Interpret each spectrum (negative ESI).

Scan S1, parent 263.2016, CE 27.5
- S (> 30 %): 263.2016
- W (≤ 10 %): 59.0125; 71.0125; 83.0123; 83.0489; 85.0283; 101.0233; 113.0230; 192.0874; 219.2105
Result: Ion formula C17H27O2-; adduct and structure open.

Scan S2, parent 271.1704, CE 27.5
- S (> 30 %): 135.0442; 187.0757 [C12H11O2- (C6H12 lost)]; 256.1467 [C17H20O2-•]
- M (10–30 %): 185.0601 [C12H9O2- (C6H14 lost)]; 188.0831; 202.0993 [C13H14O2-•]; 234.0893; 271.1703 [C18H23O2- precursor]
- W (≤ 10 %): 169.0650 [C12H9O-]; 172.0522; 213.0915 [C14H13O2- (C4H10 lost)]; 241.1228 [C16H17O2- (C2H6 lost)]; 257.1501
Result: Ion C18H23O2-, likely [M-H]- of C18H24O2; structure open.
Structure candidates for C18H24O2 [M-H]-, most likely first: 21% 3-Hydroxybakuchiol, C=CC(C)(C=Cc1ccc(O)c(O)c1)CCC=C(C)C | 17% Nimbiol, Cc1cc2c(cc1O)C1(C)CCCC(C)(C)C1CC2=O | 62% none of these

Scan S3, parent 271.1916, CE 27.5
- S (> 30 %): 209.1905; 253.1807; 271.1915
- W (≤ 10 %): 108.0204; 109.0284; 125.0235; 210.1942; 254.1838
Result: Mass differences fit H2O to 253.1807. Formula candidates: C15H27O4- (47% of fragment height). Top candidate: [M-H]- of C15H28O4. Under C15H27O4-: fragments: 253.1807 C15H25O3-, 209.1905 C14H25O-.

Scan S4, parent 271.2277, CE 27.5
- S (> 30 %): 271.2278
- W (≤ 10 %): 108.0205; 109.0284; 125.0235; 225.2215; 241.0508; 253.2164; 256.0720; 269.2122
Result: Ion formula C16H31O3-; adduct and structure open.

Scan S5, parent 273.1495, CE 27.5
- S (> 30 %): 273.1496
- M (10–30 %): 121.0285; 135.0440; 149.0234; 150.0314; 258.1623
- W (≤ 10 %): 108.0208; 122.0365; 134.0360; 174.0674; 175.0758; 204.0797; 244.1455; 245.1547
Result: Ion C17H21O3-, likely [M-H]- of C17H22O3; structure open.

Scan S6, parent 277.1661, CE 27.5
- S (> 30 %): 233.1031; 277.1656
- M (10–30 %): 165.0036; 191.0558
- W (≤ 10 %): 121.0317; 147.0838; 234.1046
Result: Formula candidates: C13H25O6- (43% of fragment height).

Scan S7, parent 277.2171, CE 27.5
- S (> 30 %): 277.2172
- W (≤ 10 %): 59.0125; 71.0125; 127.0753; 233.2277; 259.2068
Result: Mass differences fit H2O to 259.2068, CO2 to 233.2277.

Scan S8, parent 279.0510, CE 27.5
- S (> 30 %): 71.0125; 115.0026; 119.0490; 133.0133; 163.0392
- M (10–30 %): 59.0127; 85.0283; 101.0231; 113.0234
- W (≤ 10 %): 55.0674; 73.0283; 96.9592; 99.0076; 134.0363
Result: Best ion formula, uncertain: C13H11O7-. This spectrum alone may not be enough to confirm it.

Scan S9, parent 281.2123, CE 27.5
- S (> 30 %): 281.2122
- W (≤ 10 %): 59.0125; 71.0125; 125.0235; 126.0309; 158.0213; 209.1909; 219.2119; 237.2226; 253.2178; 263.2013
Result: Mass differences fit H2O to 263.2013, CO to 253.2178, CO2 to 237.2226.

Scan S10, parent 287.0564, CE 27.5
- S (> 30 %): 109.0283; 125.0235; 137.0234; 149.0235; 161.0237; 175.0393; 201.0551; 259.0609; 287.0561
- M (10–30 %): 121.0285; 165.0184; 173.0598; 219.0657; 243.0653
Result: Mass differences fit CO to 259.0609.

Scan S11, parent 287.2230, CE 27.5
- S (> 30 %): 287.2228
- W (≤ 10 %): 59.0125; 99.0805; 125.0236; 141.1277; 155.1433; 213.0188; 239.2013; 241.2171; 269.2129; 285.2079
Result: Mass differences fit H2O to 269.2129, CH2O2 to 241.2171.

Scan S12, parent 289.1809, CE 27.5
- S (> 30 %): 151.0392; 274.1575 [C17H22O3-•]
- M (10–30 %): 187.0757 [C12H11O2-]; 289.1809 [C18H25O3- precursor]
- W (≤ 10 %): 186.0678; 275.1608
Result: Ion C18H25O3-, likely [M-H]- of C18H26O3; structure open.

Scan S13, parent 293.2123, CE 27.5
- S (> 30 %): 293.2123 [C18H29O3- precursor]
- M (10–30 %): 195.1384 [C12H19O2- (C6H10O lost)]; 223.1338 [C13H19O3- (C5H10 lost)]
- W (≤ 10 %): 59.0125; 95.0488; 111.0803; 148.9724; 167.1072 [C10H15O2-]; 196.1443; 205.1240 [C13H17O2- (C5H12O lost)]; 224.1392; 228.1363; 256.1317; 275.2020 [C18H27O2- (H2O lost)]
Result: Best ion formula, uncertain: C18H29O3-. This spectrum alone may not be enough to confirm it.

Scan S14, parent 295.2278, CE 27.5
- S (> 30 %): 295.2279 [C18H31O3- precursor]
- W (≤ 10 %): 59.0126; 69.0334; 71.0124; 72.9917; 97.0644; 98.9548; 101.0231; 127.1120 [C8H15O-]; 141.1276 [C9H17O-]; 155.1432; 249.2222 [C17H29O- (CH2O2 lost)]; 250.2261; 277.2183 [C18H29O2- (H2O lost)]
Result: Best ion formula, uncertain: C18H31O3-. This spectrum alone may not be enough to confirm it.

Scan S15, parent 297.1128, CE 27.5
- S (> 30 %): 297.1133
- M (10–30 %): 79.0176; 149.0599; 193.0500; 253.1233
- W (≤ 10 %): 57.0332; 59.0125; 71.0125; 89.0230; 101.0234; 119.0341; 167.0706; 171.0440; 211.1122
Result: Ion C18H17O4-, likely [M-H]- of C18H18O4; structure open.

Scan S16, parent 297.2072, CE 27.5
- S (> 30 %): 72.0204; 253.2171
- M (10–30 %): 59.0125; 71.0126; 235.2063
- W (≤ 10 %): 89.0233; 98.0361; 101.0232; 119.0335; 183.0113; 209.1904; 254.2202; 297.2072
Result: Mass differences fit CO2 to 253.2171.

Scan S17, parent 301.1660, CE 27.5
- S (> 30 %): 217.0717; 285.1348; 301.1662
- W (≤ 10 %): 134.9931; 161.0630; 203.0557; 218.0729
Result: Formula candidates: C15H25O6- (62% of fragment height). Top candidate: [M-H]- of C15H26O6. Under C15H25O6-: main product ions: 285.1348 C14H21O6-, 217.0717 C9H13O6-, 203.0557 C8H11O6-, 134.9931 C3H3O6-.

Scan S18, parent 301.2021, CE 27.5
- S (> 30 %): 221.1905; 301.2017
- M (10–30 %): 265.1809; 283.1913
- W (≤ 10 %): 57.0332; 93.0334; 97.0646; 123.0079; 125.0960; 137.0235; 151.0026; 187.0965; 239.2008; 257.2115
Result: Mass differences fit H2O to 283.1913, 2 H2O to 265.1809. Formula candidates: C16H29O5- (41% of fragment height). Top candidate: [M-H]- of C16H30O5. Under C16H29O5-: peaks explained: 283.1913 C16H27O4-, 265.1809 C16H25O3-, 257.2115 C15H29O3-, 221.1905 C15H25O-.

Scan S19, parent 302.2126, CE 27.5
- S (> 30 %): 261.1858 [C17H25O2- (C2H3N lost)]; 302.2130 [C19H28NO2- precursor]
- M (10–30 %): 79.9561; 217.1963 [C16H25- (C3H3NO2 lost)]
- W (≤ 10 %): 58.0354; 108.0206; 133.0147; 146.0239; 148.0515; 261.2131; 262.1906
Result: Best ion formula, uncertain: C19H28NO2-.

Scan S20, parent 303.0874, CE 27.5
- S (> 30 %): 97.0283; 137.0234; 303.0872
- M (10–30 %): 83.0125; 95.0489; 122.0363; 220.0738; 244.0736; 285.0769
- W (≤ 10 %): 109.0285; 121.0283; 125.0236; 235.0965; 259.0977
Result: Mass differences fit H2O to 285.0769. Small ions: 122.0363 C5H4N3O-.

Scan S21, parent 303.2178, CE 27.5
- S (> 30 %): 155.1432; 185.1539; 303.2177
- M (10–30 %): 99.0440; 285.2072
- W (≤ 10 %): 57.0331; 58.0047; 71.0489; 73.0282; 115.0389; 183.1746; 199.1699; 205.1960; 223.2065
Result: Ion C16H31O5-, likely [M-H]- of C16H32O5; structure open.

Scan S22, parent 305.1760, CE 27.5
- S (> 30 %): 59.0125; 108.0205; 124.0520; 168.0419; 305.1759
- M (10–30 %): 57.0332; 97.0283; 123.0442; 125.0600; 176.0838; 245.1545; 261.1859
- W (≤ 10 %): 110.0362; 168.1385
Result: Mass differences fit CO2 to 261.1859, C2H4O2 to 245.1545.

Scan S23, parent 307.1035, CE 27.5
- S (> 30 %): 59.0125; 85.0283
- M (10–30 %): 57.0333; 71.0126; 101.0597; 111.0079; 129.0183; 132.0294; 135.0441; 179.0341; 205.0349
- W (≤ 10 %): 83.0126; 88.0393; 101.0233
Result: Best ion formula, uncertain: C12H19O9-. This spectrum alone may not be enough to confirm it.

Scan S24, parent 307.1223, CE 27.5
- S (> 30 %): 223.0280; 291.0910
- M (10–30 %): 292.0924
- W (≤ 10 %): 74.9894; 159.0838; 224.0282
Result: Formula candidates: C13H23O6S- (50% of fragment height).

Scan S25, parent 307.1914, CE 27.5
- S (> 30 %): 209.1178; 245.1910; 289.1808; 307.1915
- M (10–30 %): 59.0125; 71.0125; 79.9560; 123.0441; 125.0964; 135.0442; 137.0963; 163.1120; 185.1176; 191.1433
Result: Mass differences fit H2O to 289.1808. Formula candidates: C18H27O4- (33% of fragment height). Under C18H27O4-: peaks explained: 289.1808 C18H25O3-, 245.1910 C17H25O-, 209.1178 C12H17O3-, 191.1433 C13H19O-, 185.1176 C10H17O3-, 163.1120 C11H15O-, 125.0964 C8H13O-.

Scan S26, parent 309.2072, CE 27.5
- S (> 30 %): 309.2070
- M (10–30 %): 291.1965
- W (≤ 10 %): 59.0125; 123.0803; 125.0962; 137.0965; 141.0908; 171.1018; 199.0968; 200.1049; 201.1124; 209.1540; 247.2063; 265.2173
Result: Mass differences fit H2O to 291.1965, CO2 to 265.2173.

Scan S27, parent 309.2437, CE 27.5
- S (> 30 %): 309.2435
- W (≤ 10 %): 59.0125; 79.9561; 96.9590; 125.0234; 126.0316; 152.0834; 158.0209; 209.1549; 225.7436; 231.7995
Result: Ion C19H33O3-, likely [M-H]- of C19H34O3; structure open.

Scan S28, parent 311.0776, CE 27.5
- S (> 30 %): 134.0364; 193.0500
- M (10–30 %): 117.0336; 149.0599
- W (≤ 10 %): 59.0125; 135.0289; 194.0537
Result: Formula candidates: C15H11N4O4- (86% of fragment height).

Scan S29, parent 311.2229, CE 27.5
- S (> 30 %): 171.1019 [C9H15O3-]; 293.2124 [C18H29O3- (H2O lost)]; 311.2228 [C18H31O4- precursor]
- M (10–30 %): 139.1119
- W (≤ 10 %): 57.0332; 59.0126; 113.0963 [C7H13O-]; 121.1010; 125.0960; 185.1182 [C10H17O3-]; 193.1233 [C12H17O2-]; 201.1127 [C10H17O4-]; 211.1337 [C12H19O3-]; 275.2014 [C18H27O2- (2 H2O lost)]
Result: Best ion formula, uncertain: C18H31O4-. This spectrum alone may not be enough to confirm it.

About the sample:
Species named by the depositors: Cinnamomum camphora
MS platform: Q Exactive
Dataset: Reference metabolome of Cinnamomum camphora, several tissues, redundant spectra removed
